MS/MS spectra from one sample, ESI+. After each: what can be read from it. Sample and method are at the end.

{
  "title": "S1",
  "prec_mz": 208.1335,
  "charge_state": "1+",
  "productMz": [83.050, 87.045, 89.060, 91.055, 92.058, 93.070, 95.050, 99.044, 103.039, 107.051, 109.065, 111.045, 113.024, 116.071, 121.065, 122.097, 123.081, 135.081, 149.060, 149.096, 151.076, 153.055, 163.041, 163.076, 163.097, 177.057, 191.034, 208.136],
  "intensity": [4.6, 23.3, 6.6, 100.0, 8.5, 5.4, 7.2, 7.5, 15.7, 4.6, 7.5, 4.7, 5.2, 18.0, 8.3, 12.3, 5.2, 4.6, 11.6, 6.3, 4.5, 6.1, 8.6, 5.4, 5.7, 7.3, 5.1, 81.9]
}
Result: Neutral losses: C3H9N to 149.060. Ranked ion formulas (unconfirmed): C12H18NO2+ (score 0.73, explains 74%). Under C12H18NO2+: fragments: 163.076 C10H11O2+, 151.076 C9H11O2+, 149.096 C10H13O+, 149.060 C9H9O2+, 135.081 C9H11O+, 122.097 C8H12N+, 121.065 C8H9O+, 116.071 C5H10NO2+, 111.045 C6H7O2+, 109.065 C7H9O+, 99.044 C5H7O2+, 95.050 C6H7O+, 93.070 C7H9+, 91.055 C7H7+, 87.045 C4H7O2+, 83.050 C5H7O+. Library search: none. tR 41 s.

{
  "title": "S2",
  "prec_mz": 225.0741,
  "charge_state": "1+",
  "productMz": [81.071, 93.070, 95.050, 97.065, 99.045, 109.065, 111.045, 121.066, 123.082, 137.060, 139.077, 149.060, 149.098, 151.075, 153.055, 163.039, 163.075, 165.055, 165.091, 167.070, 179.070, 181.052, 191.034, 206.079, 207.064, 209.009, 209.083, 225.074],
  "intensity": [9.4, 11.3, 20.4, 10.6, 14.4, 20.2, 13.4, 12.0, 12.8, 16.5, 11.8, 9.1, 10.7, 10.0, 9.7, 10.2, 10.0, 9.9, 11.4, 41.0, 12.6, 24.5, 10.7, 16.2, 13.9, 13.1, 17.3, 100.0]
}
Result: Best ion formula, uncertain: C9H14NaO5+. This ion alone may not settle the call. tR 42 s.

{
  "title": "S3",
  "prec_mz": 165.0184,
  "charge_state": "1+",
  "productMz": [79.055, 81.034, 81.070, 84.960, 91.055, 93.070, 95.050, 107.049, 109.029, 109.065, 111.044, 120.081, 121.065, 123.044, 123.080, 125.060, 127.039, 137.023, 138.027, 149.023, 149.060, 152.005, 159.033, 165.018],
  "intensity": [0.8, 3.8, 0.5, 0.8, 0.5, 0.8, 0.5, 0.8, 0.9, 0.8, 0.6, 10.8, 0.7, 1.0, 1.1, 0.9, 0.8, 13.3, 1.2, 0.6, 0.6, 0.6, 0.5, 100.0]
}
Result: Neutral losses: CO to 137.023. Fragments with one fitting formula: 109.029 C6H5O2+. No formula scored well. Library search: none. tR 49 s.

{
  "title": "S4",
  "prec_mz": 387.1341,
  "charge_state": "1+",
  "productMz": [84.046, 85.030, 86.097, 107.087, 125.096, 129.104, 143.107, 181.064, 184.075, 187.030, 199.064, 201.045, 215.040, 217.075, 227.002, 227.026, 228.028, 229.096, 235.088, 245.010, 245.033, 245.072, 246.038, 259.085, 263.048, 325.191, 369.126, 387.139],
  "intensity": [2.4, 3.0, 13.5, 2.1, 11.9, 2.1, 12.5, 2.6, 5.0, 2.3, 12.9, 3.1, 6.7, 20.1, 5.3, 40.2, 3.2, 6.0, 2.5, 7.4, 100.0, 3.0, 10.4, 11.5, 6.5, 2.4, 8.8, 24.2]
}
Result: Fragments with one fitting formula: 143.107 C8H15O2+, 86.097 C5H12N+. No formula scored well. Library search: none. tR 60 s.

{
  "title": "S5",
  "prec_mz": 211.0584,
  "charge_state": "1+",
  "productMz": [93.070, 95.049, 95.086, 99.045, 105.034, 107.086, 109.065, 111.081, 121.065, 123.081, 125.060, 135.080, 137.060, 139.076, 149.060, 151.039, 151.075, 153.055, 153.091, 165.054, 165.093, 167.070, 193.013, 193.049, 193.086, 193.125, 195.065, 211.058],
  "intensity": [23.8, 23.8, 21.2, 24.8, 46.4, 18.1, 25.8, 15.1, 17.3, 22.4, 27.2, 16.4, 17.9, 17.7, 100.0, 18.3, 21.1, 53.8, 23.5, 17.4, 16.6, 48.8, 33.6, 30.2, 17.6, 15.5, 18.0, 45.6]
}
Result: Fragments with one fitting formula: 153.055 C8H9O3+, 135.080 C9H11O+, 125.060 C7H9O2+, 121.065 C8H9O+, 111.081 C7H11O+, 109.065 C7H9O+, 99.045 C5H7O2+, 95.049 C6H7O+. No formula scored well. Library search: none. tR 70 s.

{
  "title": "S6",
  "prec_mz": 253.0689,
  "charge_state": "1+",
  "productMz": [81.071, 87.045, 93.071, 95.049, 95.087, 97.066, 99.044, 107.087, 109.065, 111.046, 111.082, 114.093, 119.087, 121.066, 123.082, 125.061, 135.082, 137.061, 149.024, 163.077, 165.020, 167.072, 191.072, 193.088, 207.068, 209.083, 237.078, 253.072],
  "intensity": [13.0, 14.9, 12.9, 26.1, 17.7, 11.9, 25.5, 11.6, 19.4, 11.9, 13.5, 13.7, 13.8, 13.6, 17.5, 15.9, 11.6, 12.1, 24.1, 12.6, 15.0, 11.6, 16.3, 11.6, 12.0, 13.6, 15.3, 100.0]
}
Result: Fragments with one fitting formula: 109.065 C7H9O+, 99.044 C5H7O2+, 95.049 C6H7O+. No formula scored well. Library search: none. tR 72 s.

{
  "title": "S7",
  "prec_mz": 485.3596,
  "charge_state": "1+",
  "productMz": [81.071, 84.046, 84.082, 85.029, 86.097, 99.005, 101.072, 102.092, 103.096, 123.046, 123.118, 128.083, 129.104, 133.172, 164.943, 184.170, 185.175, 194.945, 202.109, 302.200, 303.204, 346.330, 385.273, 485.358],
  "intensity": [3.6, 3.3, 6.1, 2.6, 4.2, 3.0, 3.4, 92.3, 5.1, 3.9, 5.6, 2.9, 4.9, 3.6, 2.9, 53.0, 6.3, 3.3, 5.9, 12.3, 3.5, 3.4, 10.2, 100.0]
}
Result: Tentatively CC1(C)CC(OC(=O)CCC(=O)OC2CC(C)(C)N(CCO)C(C)(C)C2)CC(C)(C)N1CCO (C26H48N2O6, [M+H]+). A better scan would help confirm this. tR 73 s.
Structure candidates for C26H48N2O6 [M+H]+, most likely first: CC1(C)CC(OC(=O)CCC(=O)OC2CC(C)(C)N(CCO)C(C)(C)C2)CC(C)(C)N1CCO, p=0.63; CCON1C(C)(C)CC(OC(=O)CCC(=O)OC2CC(C)(C)N(OCC)C(C)(C)C2)CC1(C)C, p=0.03; other, p=0.34
Fragment ions: 485.358 precursor; 385.273 C25H37O3+; 184.170 C11H22NO+; 102.092 C5H12NO+; 84.082 C5H10N+

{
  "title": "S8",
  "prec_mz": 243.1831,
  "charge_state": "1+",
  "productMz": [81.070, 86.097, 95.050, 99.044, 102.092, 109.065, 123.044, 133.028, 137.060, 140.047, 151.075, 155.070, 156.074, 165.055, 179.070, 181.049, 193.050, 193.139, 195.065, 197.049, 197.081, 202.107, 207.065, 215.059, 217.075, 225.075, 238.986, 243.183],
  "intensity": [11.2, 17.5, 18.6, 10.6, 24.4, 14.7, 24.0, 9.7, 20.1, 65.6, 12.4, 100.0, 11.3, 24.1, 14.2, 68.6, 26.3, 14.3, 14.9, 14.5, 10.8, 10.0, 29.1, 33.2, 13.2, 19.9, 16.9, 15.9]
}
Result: Fragments with one fitting formula: 102.092 C5H12NO+, 86.097 C5H12N+, 81.070 C6H9+. Often a marker: 86.097 (leucine or isoleucine immonium); isomers are possible. No formula scored well. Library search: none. tR 73 s.

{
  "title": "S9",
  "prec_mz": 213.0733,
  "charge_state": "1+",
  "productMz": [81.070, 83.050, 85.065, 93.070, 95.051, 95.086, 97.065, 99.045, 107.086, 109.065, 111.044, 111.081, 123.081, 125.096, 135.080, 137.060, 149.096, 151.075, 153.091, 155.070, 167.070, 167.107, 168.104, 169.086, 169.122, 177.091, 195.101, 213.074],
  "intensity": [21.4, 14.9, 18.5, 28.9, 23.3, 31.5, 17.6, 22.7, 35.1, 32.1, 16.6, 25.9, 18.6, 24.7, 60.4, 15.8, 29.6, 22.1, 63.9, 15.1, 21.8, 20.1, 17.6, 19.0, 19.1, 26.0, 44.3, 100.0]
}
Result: Best ion formula, uncertain: C8H14NaO5+. The call may need more than this one scan. tR 99 s.

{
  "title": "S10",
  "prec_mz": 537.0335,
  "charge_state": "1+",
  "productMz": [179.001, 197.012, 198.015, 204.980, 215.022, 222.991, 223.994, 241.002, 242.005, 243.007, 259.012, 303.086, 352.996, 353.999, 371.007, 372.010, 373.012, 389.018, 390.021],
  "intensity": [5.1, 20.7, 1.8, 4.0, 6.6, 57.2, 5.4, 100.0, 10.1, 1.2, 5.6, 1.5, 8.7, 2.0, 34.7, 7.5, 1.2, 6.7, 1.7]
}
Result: Ranked ion formulas (unconfirmed): C22H17O14S+ (score 0.30, explains 98%). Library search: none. tR 99 s.

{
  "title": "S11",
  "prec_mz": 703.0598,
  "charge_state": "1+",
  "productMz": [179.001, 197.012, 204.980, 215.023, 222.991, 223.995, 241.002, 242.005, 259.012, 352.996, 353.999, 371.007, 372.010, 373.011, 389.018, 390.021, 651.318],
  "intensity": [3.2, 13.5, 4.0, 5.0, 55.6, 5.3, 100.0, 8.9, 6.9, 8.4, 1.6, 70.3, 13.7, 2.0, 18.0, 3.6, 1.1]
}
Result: Ranked ion formulas (unconfirmed): C30H23O18S+ (score 0.09, explains 98%). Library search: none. tR 99 s.

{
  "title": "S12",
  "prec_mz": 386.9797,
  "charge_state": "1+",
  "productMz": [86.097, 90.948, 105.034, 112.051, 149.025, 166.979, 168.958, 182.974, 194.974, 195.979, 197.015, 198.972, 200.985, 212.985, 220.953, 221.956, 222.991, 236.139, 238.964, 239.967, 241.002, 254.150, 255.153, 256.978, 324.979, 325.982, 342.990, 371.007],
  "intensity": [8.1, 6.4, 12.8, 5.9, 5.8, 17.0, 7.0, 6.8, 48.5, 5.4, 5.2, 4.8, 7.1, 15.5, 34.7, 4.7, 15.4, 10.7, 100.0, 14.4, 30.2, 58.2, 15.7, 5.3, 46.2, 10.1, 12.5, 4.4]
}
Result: Neutral losses: CO2 to 342.990. Fragments with one fitting formula: 86.097 C5H12N+. No formula scored well. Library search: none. tR 100 s.

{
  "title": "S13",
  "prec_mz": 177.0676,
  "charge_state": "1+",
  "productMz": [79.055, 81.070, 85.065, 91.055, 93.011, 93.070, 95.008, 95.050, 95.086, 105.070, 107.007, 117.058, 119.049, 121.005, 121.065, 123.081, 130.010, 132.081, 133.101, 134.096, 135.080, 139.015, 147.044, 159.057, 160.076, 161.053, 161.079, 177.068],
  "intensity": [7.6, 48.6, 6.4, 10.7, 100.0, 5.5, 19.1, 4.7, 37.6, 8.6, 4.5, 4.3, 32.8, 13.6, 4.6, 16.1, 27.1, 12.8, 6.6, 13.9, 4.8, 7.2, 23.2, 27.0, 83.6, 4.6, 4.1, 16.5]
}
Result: Best ion formula, uncertain: C8H14ClO2+. tR 101 s.
Fragment ions: 177.068 precursor; 159.057 C8H12ClO+ loss of H2O; 121.005 C4H6ClO2+ loss of C4H8; 105.070 C8H9+ loss of H5ClO2; 95.086 C7H11+ loss of CH3ClO2; 95.050 C6H7O+ loss of C2H7ClO; 93.070 C7H9+ loss of CH5ClO2; 93.011 C3H6ClO+ loss of C5H8O; 91.055 C7H7+ loss of CH7ClO2; 85.065 C5H9O+ loss of C3H5ClO; 81.070 C6H9+ loss of C2H5ClO2; 79.055 C6H7+ loss of C2H7ClO2

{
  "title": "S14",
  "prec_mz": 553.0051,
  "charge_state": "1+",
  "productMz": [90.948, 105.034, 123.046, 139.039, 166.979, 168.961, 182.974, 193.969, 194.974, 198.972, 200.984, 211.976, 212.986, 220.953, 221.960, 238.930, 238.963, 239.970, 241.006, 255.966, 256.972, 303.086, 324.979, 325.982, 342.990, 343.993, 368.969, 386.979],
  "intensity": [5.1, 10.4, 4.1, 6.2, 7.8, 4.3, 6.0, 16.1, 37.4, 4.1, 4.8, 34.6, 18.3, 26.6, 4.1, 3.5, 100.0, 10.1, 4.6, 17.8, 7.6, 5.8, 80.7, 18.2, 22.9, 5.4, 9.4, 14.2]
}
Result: Likely inorganic or metal-containing ion. tR 102 s.

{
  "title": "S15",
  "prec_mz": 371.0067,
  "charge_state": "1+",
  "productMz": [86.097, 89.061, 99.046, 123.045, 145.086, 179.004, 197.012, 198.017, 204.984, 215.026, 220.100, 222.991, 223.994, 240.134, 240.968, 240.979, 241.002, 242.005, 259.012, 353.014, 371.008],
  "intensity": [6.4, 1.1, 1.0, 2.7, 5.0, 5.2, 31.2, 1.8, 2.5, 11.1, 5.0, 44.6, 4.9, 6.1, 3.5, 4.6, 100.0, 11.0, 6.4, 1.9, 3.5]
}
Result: Likely metal adduct ion. tR 104 s.

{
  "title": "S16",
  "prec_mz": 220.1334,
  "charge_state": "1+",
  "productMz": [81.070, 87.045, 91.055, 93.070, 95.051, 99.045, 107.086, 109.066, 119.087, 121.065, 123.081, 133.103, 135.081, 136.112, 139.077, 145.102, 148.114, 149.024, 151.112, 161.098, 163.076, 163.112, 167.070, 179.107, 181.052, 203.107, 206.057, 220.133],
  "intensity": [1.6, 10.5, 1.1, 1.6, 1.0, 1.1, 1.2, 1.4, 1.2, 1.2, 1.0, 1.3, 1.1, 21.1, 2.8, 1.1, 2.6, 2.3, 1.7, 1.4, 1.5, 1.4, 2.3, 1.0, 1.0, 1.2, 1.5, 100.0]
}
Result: Best ion formula, uncertain: C13H18NO2+. tR 107 s.
Structure candidates for C13H17NO2 [M+H]+, most likely first: 3-oxo-N-(3-phenylpropyl)butanamide, CC(=O)CC(=O)NCCCc1ccccc1, p=0.13; CC1C2=C(CC(C)(C)CC2=O)OC1CC#N, p=0.05; other, p=0.82
Fragment ions: 220.133 precursor; 203.107 C13H15O2+ loss of NH3; 179.107 C11H15O2+ loss of C2H3N; 163.112 C11H15O+ loss of C2H3NO; 163.076 C10H11O2+ loss of C3H7N; 151.112 C10H15O+ loss of C3H3NO; 145.102 C11H13+ loss of C2H5NO2; 136.112 C9H14N+ loss of C4H4O2; 135.081 C9H11O+ loss of C4H7NO; 121.065 C8H9O+ loss of C5H9NO; 107.086 C8H11+; 93.070 C7H9+; 91.055 C7H7+; 87.045 C4H7O2+; 81.070 C6H9+

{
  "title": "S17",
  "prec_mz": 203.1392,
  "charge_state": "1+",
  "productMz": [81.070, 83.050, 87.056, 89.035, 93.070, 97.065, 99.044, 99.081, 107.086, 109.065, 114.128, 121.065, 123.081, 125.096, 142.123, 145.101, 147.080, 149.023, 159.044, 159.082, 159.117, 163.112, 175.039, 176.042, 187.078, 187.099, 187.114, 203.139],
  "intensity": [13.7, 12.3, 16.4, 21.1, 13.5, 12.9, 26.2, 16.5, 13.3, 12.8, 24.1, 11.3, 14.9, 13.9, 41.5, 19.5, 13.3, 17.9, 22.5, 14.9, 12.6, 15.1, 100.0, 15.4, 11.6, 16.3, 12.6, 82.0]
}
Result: Best ion formula, uncertain: C9H19N2O3+. The call may need more than this one scan. tR 121 s.

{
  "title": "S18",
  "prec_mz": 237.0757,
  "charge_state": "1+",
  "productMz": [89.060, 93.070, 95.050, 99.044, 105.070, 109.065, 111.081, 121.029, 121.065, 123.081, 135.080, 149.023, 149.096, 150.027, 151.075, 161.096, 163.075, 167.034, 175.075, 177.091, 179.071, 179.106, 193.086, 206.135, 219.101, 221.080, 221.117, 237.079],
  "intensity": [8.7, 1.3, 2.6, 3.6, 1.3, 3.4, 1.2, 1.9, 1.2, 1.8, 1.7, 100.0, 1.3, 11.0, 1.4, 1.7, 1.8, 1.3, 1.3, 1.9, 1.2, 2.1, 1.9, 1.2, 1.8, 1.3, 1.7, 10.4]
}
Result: Best ion formula, uncertain: C12H13O5+. The call may need more than this one scan. tR 122 s.
Fragment ions: 89.060 C4H9O2+

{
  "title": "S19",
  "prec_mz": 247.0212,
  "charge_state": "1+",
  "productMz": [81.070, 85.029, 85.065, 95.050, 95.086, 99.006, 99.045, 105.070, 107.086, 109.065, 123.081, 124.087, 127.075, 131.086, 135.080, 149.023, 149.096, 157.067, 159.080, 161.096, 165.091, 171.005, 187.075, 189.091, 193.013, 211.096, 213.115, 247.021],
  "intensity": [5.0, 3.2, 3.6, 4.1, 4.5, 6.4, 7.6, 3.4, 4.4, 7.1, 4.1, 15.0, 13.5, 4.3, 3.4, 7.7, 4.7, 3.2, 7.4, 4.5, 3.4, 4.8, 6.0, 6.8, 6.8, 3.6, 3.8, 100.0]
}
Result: Composition C10H8NaO6+; not identified further. This ion alone may not settle the call. tR 123 s.

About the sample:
Study organism: Bike
Mass spectrometer: Q Exactive
Preparation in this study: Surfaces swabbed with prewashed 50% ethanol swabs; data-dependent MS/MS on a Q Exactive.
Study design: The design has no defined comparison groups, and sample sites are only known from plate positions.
Extract: 50% ethanol swab
Setting: bike and helmet surfaces
Material: swab of bike, helmet or lock surface
Dataset: Wide MS Course Human Habitat Group 1
